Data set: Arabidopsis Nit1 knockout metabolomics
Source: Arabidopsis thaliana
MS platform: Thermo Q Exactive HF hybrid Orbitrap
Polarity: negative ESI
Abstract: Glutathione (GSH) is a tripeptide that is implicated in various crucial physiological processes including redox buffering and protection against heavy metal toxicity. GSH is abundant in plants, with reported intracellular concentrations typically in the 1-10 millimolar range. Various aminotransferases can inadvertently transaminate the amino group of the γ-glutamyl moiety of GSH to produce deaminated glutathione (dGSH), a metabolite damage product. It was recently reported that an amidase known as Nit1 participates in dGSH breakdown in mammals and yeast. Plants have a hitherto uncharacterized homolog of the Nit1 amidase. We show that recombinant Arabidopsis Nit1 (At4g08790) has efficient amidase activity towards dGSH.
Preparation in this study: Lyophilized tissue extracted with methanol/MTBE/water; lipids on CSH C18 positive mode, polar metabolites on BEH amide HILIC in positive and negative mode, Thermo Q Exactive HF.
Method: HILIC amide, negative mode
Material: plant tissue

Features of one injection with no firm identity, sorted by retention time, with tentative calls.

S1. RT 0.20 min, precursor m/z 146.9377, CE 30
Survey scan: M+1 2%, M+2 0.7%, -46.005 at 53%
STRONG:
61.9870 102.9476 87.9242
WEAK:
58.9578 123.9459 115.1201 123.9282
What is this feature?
Likely inorganic or metal-containing ion. This scan alone may not settle the call.

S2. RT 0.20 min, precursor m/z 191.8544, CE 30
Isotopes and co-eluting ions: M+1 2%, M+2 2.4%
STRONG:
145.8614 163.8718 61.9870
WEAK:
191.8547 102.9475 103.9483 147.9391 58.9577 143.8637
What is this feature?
Likely inorganic or metal-containing ion.

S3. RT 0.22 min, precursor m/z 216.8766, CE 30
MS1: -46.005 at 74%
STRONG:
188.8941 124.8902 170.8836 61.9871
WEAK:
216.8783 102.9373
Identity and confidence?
Likely inorganic or metal-containing ion.

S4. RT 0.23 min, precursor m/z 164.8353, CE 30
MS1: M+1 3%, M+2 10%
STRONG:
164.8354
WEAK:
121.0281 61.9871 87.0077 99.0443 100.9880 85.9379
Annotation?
Likely inorganic or metal-containing ion. This scan alone may not settle the call.

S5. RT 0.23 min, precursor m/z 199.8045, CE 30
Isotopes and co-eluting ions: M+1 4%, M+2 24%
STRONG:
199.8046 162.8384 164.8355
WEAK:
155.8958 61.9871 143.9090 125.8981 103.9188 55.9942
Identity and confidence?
Likely inorganic or metal-containing ion. This scan alone may not settle the call.

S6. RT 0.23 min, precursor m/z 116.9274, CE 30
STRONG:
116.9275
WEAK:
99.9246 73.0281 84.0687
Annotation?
Likely inorganic or metal-containing ion. This scan alone may not settle the call.

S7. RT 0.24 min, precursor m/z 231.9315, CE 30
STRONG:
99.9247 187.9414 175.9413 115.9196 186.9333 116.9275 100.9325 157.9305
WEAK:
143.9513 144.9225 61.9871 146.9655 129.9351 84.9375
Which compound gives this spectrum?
Likely inorganic or metal-containing ion.

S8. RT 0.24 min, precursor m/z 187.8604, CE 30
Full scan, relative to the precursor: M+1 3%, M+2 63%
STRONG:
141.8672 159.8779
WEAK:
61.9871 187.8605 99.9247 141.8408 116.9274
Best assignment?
Likely inorganic or metal-containing ion.
